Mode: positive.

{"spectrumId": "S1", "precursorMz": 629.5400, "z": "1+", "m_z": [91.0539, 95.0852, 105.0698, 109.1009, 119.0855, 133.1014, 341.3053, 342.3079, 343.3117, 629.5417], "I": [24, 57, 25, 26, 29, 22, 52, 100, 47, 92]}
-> Tentative composition C41H71O4+. Likely class: Glycerolipids. The selected precursor is its M+2 isotope peak. RT 17.3 min.

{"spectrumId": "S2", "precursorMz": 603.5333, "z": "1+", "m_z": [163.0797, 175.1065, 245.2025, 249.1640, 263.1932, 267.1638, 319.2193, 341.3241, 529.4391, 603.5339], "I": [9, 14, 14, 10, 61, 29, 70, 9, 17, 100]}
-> Tentative composition C39H71O4+. This scan alone may not settle the call. Much of the strong signal is not assigned to this ion. RT 17.4 min.

{"spectrumId": "S3", "precursorMz": 535.4708, "z": "1+", "m_z": [95.0852, 97.1010, 109.1010, 121.1011, 123.1165, 135.1168, 191.1794, 209.1902, 253.2513, 535.4724], "I": [33, 15, 32, 24, 17, 23, 10, 23, 9, 100], "label": ["C7H11+", "C7H13+", "C8H13+", "C9H13+", "C9H15+", "C10H15+", "C14H23+", "C14H25O+", "", "C34H63O4+ precursor"]}
-> Tentative composition C34H63O4+. RT 18.2 min.

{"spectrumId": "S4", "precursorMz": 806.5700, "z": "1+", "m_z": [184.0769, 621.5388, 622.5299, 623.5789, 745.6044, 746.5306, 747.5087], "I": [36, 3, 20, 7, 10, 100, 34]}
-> Tentative composition C46H81NO8P+. This scan alone may not settle the call. RT 17.8 min.

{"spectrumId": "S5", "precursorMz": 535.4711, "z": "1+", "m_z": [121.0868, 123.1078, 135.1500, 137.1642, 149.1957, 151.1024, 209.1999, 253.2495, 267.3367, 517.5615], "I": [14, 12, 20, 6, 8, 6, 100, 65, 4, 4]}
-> The ion is C34H63O4+. This scan alone may not settle the call. Much of the strong signal is not assigned to this ion. RT 18.1 min.

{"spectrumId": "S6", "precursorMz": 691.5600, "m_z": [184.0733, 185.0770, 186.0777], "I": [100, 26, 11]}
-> Reads as inorganic or metal-containing ion. This scan alone may not settle the call. RT 17.2 min.

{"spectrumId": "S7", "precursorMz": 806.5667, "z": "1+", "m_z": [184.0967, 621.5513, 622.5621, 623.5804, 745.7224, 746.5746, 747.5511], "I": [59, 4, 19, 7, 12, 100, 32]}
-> Tentative composition C46H81NO8P+. This scan alone may not settle the call. RT 17.7 min.

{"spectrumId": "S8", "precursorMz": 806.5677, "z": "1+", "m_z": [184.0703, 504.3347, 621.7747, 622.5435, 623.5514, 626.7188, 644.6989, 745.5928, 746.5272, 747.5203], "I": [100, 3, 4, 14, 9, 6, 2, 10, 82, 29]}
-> The ion is C46H81NO8P+. RT 18.1 min.

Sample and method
Organism: Homo sapiens
Instrument: LTQ Velos ETD
Preparation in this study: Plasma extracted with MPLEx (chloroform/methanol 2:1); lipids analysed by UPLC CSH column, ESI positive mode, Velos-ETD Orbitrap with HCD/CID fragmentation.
Material: blood plasma
Method: LC-MS/MS lipidomics, positive mode
Clinical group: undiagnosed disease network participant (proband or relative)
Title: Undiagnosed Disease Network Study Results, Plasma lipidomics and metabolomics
